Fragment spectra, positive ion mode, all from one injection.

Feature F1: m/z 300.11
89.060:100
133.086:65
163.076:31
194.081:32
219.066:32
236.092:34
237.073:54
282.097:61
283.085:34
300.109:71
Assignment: By mass alone: 89.060 C4H9O2+. tR 101 s.

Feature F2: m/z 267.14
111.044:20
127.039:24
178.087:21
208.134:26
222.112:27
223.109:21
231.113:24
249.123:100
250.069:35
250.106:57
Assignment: Unassigned. tR 89 s.

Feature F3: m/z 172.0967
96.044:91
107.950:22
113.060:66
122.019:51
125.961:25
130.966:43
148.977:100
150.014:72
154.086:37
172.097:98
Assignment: Unassigned. tR 130 s.

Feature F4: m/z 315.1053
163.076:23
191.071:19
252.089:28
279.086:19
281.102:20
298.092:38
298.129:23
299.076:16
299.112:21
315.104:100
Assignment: No confident match or formula. tR 108 s.

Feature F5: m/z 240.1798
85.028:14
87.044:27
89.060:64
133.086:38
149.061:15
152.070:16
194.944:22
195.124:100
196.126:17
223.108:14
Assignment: No annotation. tR 93 s.

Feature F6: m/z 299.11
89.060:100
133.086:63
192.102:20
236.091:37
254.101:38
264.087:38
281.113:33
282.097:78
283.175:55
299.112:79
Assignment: By mass alone: 89.060 C4H9O2+. tR 105 s.

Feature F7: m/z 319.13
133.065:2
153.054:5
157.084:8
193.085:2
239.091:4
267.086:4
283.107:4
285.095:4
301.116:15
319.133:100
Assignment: Unknown. tR 116 s.

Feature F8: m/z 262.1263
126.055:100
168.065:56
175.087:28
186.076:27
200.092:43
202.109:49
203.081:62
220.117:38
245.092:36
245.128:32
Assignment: Unknown. tR 96 s.

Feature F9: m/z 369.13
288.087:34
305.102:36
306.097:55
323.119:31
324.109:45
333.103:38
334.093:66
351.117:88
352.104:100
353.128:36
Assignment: No annotation. tR 121 s.

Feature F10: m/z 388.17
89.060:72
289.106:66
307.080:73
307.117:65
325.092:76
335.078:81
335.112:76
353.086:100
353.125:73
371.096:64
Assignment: By mass alone: 89.060 C4H9O2+. tR 122 s.

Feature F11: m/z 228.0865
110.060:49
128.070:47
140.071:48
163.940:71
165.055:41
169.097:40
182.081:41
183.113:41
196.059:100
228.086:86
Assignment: No annotation. tR 88 s.

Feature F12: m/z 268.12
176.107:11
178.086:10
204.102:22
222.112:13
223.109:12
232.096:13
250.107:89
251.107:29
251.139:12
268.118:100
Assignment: Not annotated. tR 117 s.

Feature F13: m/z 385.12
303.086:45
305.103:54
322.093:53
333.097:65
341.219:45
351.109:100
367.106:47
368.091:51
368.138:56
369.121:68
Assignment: No annotation. tR 126 s.

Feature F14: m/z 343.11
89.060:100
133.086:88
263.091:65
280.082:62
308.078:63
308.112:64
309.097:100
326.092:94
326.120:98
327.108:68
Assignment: By mass alone: 89.060 C4H9O2+. tR 111 s.

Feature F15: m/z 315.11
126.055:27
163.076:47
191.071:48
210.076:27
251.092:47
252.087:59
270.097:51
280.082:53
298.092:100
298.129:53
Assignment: No confident match or formula. tR 98 s.

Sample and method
Source given for the study: environmental samples
MS platform: Q Exactive
Preparation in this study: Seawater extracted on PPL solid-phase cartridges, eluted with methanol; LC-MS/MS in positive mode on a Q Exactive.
Extract: PPL solid-phase extraction
Method: positive mode
Material: seawater dissolved organic matter
Data set: Marine DOM Hawaii K-Bay Survey
Repository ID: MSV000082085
